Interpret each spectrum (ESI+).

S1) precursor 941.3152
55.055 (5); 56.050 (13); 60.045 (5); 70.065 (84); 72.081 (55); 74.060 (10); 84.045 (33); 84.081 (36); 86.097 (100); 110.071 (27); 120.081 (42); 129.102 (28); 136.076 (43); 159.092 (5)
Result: Low-mass fragments fit 159.092 C10H11N2+, 136.076 C8H10NO+, 120.081 C8H10N+, 110.071 C5H8N3+, 86.097 C5H12N+, 84.081 C5H10N+, 84.045 C4H6NO+, 74.060 C3H8NO+, 72.081 C4H10N+, 70.065 C4H8N+, 60.045 C2H6NO+, 56.050 C3H6N+, 55.055 C4H7+. Often a marker: 136.076 (tyrosine immonium), 120.081 (phenylalanine immonium), 110.071 (histidine immonium); isomers are possible. Retention 4.6 min.

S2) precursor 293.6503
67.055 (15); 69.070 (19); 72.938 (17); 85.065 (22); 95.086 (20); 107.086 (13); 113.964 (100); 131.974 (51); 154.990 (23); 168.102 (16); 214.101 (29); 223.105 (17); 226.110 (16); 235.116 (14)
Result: Low-mass fragments fit 85.065 C5H9O+, 69.070 C5H9+, 67.055 C5H7+. Retention 4.7 min.

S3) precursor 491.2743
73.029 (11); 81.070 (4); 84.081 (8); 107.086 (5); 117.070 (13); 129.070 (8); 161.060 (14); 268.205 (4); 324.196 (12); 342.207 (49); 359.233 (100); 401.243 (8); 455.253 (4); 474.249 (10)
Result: Tentative composition C26H39N2O7+. (p = 0.80). Retention 4.7 min.
Fragment ions: 474.249: C26H36NO7+ loss of NH3; 455.253: C26H35N2O5+ loss of 2 H2O; 401.243: C23H33N2O4+ loss of C3H6O3; 359.233: C21H31N2O3+; 342.207: C21H28NO3+; 324.196: C21H26NO2+; 268.205: C19H26N+; 161.060: C10H9O2+; 129.070: C10H9+; 117.070: C9H9+; 107.086: C8H11+; 84.081: C5H10N+; 81.070: C6H9+; 73.029: C3H5O2+

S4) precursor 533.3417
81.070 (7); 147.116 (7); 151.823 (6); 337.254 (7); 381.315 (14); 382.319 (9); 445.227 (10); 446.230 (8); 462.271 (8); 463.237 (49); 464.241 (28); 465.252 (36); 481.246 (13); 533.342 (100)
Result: Low-mass fragments fit 147.116 C11H15+, 81.070 C6H9+. Retention 4.9 min.

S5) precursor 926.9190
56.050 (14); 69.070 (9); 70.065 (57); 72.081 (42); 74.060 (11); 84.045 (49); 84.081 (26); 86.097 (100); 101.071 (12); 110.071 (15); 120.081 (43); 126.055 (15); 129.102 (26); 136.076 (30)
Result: Low-mass fragments fit 136.076 C8H10NO+, 126.055 C6H8NO2+, 120.081 C8H10N+, 110.071 C5H8N3+, 101.071 C4H9N2O+, 86.097 C5H12N+, 84.081 C5H10N+, 84.045 C4H6NO+, 74.060 C3H8NO+, 72.081 C4H10N+, 70.065 C4H8N+, 69.070 C5H9+, 56.050 C3H6N+. Often a marker: 136.076 (tyrosine immonium), 120.081 (phenylalanine immonium), 86.097 (leucine or isoleucine immonium); isomers are possible. Retention 4.9 min.

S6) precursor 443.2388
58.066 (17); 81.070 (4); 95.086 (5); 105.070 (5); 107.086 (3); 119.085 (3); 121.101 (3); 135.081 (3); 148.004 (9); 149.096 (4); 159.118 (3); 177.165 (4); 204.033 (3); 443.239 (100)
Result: Tentative composition C24H36NaO6+. Another ion of the same compound would help confirm this. (p = 0.75). Retention 5.0 min.
Fragment ions: 443.239: C24H36NaO6+ precursor; 149.096: C10H13O+; 135.081: C9H11O+; 121.101: C9H13+; 119.085: C9H11+; 107.086: C8H11+; 105.070: C8H9+; 95.086: C7H11+; 81.070: C6H9+

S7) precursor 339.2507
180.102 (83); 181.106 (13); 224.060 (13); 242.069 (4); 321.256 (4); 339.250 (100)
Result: The ion is C18H36NaO4+. Much of the strong signal is not assigned to this ion. Retention 5.1 min.

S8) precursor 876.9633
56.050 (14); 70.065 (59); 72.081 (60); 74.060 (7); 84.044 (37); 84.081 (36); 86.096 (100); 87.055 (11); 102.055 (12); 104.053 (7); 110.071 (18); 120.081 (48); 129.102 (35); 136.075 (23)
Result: Low-mass fragments fit 129.102 C6H13N2O+, 120.081 C8H10N+, 110.071 C5H8N3+, 102.055 C4H8NO2+, 87.055 C3H7N2O+, 86.096 C5H12N+, 84.081 C5H10N+, 84.044 C4H6NO+, 74.060 C3H8NO+, 72.081 C4H10N+, 70.065 C4H8N+, 56.050 C3H6N+. Often a marker: 120.081 (phenylalanine immonium), 110.071 (histidine immonium), 86.096 (leucine or isoleucine immonium); isomers are possible. Retention 5.1 min.

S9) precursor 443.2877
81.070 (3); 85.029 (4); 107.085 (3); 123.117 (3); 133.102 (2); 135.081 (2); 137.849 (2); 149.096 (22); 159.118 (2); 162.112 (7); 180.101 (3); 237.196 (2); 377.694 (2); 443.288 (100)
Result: Likely formula C24H40N2O4 ([M+Na]+, ion C24H40N2NaO4+). Another ion of the same compound would help confirm this. (p = 0.76). Retention 5.3 min.
Fragment ions: 443.288: C24H40N2NaO4+ precursor; 237.196: C14H25N2O+; 162.112: C7H16NO3+; 159.118: C12H15+; 149.096: C10H13O+; 135.081: C9H11O+; 133.102: C10H13+; 123.117: C9H15+; 107.085: C8H11+; 85.029: C4H5O2+; 81.070: C6H9+

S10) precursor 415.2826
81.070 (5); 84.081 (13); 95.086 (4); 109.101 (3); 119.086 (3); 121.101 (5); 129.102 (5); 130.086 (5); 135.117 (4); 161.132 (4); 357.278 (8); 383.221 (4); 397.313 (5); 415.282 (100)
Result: Low-mass fragments fit 161.132 C12H17+, 135.117 C10H15+, 130.086 C6H12NO2+, 129.102 C6H13N2O+, 121.101 C9H13+, 119.086 C9H11+, 109.101 C8H13+, 95.086 C7H11+, 84.081 C5H10N+, 81.070 C6H9+. Often a marker: 84.081 (lysine or pipecolate immonium); isomers are possible. Retention 5.3 min.

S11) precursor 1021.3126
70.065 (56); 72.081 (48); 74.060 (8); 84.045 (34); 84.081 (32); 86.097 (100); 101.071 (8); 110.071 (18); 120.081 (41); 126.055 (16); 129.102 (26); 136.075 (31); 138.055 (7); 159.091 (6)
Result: Low-mass fragments fit 159.091 C10H11N2+, 138.055 C7H8NO2+, 126.055 C6H8NO2+, 120.081 C8H10N+, 110.071 C5H8N3+, 101.071 C4H9N2O+, 86.097 C5H12N+, 84.081 C5H10N+, 84.045 C4H6NO+, 74.060 C3H8NO+, 72.081 C4H10N+, 70.065 C4H8N+. Often a marker: 120.081 (phenylalanine immonium), 110.071 (histidine immonium), 86.097 (leucine or isoleucine immonium); isomers are possible. Retention 5.3 min.

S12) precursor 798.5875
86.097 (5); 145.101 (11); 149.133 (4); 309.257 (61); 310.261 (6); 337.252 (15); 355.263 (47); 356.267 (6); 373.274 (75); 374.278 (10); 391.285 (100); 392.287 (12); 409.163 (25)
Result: [2M+NH4]+ of C24H38O4; probably 12-Ketolithocholic acid, CC(CCC(=O)O)C1CCC2C3CCC4CC(O)CCC4(C)C3CC(=O)C12C or a near isomer. Class: Steroids and steroid derivatives. Another ion of the same compound would help confirm this. (p = 0.76). Retention 5.4 min.
Fragment ions: 391.285: C24H39O4+; 373.274: C24H37O3+; 355.263: C24H35O2+; 337.252: C24H33O+; 309.257: C23H33+; 149.133: C11H17+; 145.101: C11H13+; 86.097: C5H12N+

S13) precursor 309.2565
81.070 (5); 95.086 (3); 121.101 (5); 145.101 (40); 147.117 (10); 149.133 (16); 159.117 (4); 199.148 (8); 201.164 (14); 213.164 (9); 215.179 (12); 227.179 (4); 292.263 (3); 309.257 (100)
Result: Tentative composition C23H33+. Possibly formed in the source. (p = 0.89). Retention 5.4 min.
Fragment ions: 309.257: C23H33+ precursor; 227.179: C17H23+ loss of C6H10; 215.179: C16H23+ loss of C7H10; 213.164: C16H21+ loss of C7H12; 201.164: C15H21+; 199.148: C15H19+; 159.117: C12H15+; 149.133: C11H17+; 147.117: C11H15+; 145.101: C11H13+; 121.101: C9H13+; 95.086: C7H11+; 81.070: C6H9+

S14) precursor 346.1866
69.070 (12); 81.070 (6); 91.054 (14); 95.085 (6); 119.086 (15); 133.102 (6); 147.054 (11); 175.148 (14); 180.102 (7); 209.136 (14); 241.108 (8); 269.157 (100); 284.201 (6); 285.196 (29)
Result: Low-mass fragments fit 133.102 C10H13+, 119.086 C9H11+, 95.085 C7H11+, 91.054 C7H7+, 81.070 C6H9+, 69.070 C5H9+. Retention 5.4 min.

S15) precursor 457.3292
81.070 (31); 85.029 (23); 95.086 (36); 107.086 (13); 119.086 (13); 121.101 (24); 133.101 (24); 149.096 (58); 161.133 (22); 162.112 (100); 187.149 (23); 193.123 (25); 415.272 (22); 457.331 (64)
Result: The ion is C29H45O4+. A better scan would help confirm this. (p = 0.91). Retention 5.4 min.
Fragment ions: 457.331: C29H45O4+ precursor; 193.123: C12H17O2+; 187.149: C14H19+; 161.133: C12H17+; 149.096: C10H13O+; 133.101: C10H13+; 121.101: C9H13+; 119.086: C9H11+; 107.086: C8H11+; 95.086: C7H11+; 85.029: C4H5O2+; 81.070: C6H9+

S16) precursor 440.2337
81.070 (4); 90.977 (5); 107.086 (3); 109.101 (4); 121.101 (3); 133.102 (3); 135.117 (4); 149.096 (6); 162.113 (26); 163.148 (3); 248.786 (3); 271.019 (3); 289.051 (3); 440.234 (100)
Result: Low-mass fragments fit 163.148 C12H19+, 162.113 C7H16NO3+, 149.096 C10H13O+, 135.117 C10H15+, 133.102 C10H13+, 121.101 C9H13+, 109.101 C8H13+, 107.086 C8H11+, 81.070 C6H9+. Retention 5.5 min.

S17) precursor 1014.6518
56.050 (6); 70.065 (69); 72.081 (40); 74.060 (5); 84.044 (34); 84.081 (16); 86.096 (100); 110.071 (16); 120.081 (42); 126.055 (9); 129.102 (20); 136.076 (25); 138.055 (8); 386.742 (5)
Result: Low-mass fragments fit 138.055 C7H8NO2+, 136.076 C8H10NO+, 129.102 C6H13N2O+, 126.055 C6H8NO2+, 120.081 C8H10N+, 110.071 C5H8N3+, 86.096 C5H12N+, 84.081 C5H10N+, 84.044 C4H6NO+, 74.060 C3H8NO+, 72.081 C4H10N+, 70.065 C4H8N+, 56.050 C3H6N+. Often a marker: 136.076 (tyrosine immonium), 120.081 (phenylalanine immonium), 110.071 (histidine immonium); isomers are possible. Retention 5.5 min.

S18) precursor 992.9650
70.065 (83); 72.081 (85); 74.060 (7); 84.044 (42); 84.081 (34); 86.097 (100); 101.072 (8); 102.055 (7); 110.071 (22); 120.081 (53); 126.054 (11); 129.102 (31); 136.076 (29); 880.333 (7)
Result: Low-mass fragments fit 136.076 C8H10NO+, 129.102 C6H13N2O+, 120.081 C8H10N+, 110.071 C5H8N3+, 102.055 C4H8NO2+, 101.072 C4H9N2O+, 86.097 C5H12N+, 84.081 C5H10N+, 84.044 C4H6NO+, 74.060 C3H8NO+, 72.081 C4H10N+, 70.065 C4H8N+. Often a marker: 136.076 (tyrosine immonium), 120.081 (phenylalanine immonium), 110.071 (histidine immonium); isomers are possible. Retention 5.6 min.

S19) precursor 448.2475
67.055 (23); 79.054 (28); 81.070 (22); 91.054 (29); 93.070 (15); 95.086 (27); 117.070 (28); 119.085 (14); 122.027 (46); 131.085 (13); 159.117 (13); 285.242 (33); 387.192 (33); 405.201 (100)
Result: Low-mass fragments fit 159.117 C12H15+, 131.085 C10H11+, 119.085 C9H11+, 117.070 C9H9+, 95.086 C7H11+, 93.070 C7H9+, 91.054 C7H7+, 81.070 C6H9+, 79.054 C6H7+, 67.055 C5H7+. Often a marker: 91.054 (benzyl or tropylium); isomers are possible. Retention 5.6 min.

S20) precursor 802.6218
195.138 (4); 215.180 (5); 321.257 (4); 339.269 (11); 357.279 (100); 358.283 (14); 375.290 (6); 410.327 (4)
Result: Tentative composition C48H84NO8+. Another ion of the same compound would help confirm this. (p = 0.76). Retention 5.7 min.
Fragment ions: 410.327: C24H44NO4+; 375.290: C24H39O3+; 357.279: C24H37O2+; 339.269: C24H35O+; 321.257: C24H33+; 215.180: C16H23+; 195.138: C12H19O2+

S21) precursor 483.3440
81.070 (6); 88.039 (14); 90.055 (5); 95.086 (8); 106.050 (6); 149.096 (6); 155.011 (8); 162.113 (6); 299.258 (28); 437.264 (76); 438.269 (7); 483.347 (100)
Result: The ion is C29H48NaO4+. Another ion of the same compound would help confirm this. Retention 5.8 min.

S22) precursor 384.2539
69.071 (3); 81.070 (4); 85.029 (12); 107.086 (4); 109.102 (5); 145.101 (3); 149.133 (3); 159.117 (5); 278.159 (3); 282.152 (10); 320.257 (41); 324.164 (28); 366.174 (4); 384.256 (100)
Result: Likely formula C19H39NO3S ([M+Na]+, ion C19H39NNaO3S+). Another ion of the same compound would help confirm this. (p = 0.86). Retention 5.9 min.
Fragment ions: 384.256: C19H39NNaO3S+ precursor; 320.257: C18H35NNaO2+ loss of CH4OS; 159.117: C12H15+; 149.133: C11H17+; 145.101: C11H13+; 109.102: C8H13+; 107.086: C8H11+; 85.029: C4H5O2+; 81.070: C6H9+; 69.071: C5H9+

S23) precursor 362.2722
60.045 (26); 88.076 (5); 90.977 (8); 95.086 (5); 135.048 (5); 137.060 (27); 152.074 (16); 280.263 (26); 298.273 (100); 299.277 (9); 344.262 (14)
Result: Likely formula C19H39NO3S ([M+H]+, ion C19H40NO3S+). (p = 0.89). Retention 5.9 min.
Fragment ions: 344.262: C19H38NO2S+ loss of H2O; 298.273: C18H36NO2+ loss of CH4OS; 280.263: C18H34NO+ loss of CH6O2S; 152.074: C5H14NO2S+; 137.060: C8H9O2+; 135.048: C5H11O2S+; 95.086: C7H11+; 88.076: C4H10NO+; 60.045: C2H6NO+
Candidates for C19H39NO3S [M+H]+, with the chance of each: CCCCCCCCCCCCCC(=O)NC(CO)CCS(C)=O (in silico) (0.19); something else (0.81)

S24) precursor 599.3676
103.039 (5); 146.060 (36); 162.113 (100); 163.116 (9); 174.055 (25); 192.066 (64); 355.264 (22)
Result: Tentative composition C34H51N2O7+. (p = 0.66). Retention 5.9 min.
Fragment ions: 355.264: C24H35O2+; 192.066: C10H10NO3+; 174.055: C10H8NO2+; 162.113: C7H16NO3+; 146.060: C9H8NO+; 103.039: C4H7O3+
Candidates for C34H47NO7 [M+NH4]+, with the chance of each: CC(CCC(=O)O)C1CCC2C3C(O)CC4CC(OC(=O)CC5C(=O)Nc6ccccc65)CCC4(C)C3CC(O)C12C (in silico) (0.21); something else (0.79)

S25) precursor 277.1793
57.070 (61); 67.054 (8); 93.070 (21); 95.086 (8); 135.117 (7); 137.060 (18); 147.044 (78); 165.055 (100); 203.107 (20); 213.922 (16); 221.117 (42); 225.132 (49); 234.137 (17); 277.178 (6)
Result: Tentatively 3,5-Di-tert-butyl-4-hydroxycinnamic acid, (E)-, CC(C)(C)c1cc(C=CC(=O)O)cc(C(C)(C)C)c1O (C17H24O3, [M+H]+). (p = 0.62). Retention 6.0 min.
Fragment ions: 277.178: C17H25O3+ precursor; 221.117: C13H17O3+ loss of C4H8; 203.107: C13H15O2+ loss of C4H10O; 165.055: C9H9O3+; 147.044: C9H7O2+; 137.060: C8H9O2+; 135.117: C10H15+; 95.086: C7H11+; 93.070: C7H9+; 67.054: C5H7+; 57.070: C4H9+
Candidates for C17H24O3 [M+H]+, with the chance of each: 3,5-Di-tert-butyl-4-hydroxycinnamic acid, (E)-, CC(C)(C)c1cc(C=CC(=O)O)cc(C(C)(C)C)c1O (0.62); 3-(3,5-ditert-butyl-2-hydroxyphenyl)prop-2-enoic acid, CC(C)(C)c1cc(C=CC(=O)O)c(O)c(C(C)(C)C)c1 (0.04); 6,8-ditert-butyl-2-hydroxy-2,3-dihydrochromen-4-one, CC(C)(C)c1cc2c(c(C(C)(C)C)c1)OC(O)CC2=O (0.03); something else (0.31)

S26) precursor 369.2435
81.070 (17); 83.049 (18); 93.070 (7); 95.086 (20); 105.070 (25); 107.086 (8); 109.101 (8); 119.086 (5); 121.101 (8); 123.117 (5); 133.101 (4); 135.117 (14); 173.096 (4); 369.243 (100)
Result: Tentative composition C24H33O3+. (p = 0.69). Retention 6.0 min.
Fragment ions: 369.243: C24H33O3+ precursor; 173.096: C12H13O+; 135.117: C10H15+; 133.101: C10H13+; 123.117: C9H15+; 121.101: C9H13+; 119.086: C9H11+; 109.101: C8H13+; 107.086: C8H11+; 105.070: C8H9+; 95.086: C7H11+; 93.070: C7H9+; 83.049: C5H7O+; 81.070: C6H9+

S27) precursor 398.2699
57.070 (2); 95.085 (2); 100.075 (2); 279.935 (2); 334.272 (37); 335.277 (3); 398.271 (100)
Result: Tentative composition C20H41NNaO3S+. Another ion of the same compound would help confirm this. (p = 0.66). Retention 6.1 min.
Fragment ions: 398.271: C20H41NNaO3S+ precursor; 334.272: C19H37NNaO2+ loss of CH4OS; 100.075: C5H10NO+; 95.085: C7H11+; 57.070: C4H9+

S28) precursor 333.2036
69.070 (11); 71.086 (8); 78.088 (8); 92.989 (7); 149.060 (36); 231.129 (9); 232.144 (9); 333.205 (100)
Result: Tentative composition C18H30NaO4+. A better scan would help confirm this. (p = 0.69). Retention 6.2 min.
Fragment ions: 333.205: C18H30NaO4+ precursor; 149.060: C9H9O2+; 71.086: C5H11+; 69.070: C5H9+
Candidates for C18H30O4 [M+Na]+, with the chance of each: 4-hydroxy-6-(2-hydroxytridecyl)-pyran-2-one, CCCCCCCCCCCC(O)Cc1cc(O)cc(=O)o1 (0.07); Hygrophorone C12, CCCCCCCCCCCCC(=O)C1(O)C(=O)C=CC1O (0.03); something else (0.90)

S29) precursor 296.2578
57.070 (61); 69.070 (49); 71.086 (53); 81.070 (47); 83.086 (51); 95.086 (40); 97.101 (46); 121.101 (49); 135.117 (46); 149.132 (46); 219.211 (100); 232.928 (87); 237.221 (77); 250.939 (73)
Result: Tentative composition C18H34NO2+. (p = 0.80). Retention 6.2 min.
Fragment ions: 237.221: C16H29O+ loss of C2H5NO; 219.211: C16H27+ loss of C2H7NO2; 149.132: C11H17+; 135.117: C10H15+; 121.101: C9H13+; 97.101: C7H13+; 95.086: C7H11+; 83.086: C6H11+; 81.070: C6H9+; 71.086: C5H11+; 69.070: C5H9+; 57.070: C4H9+
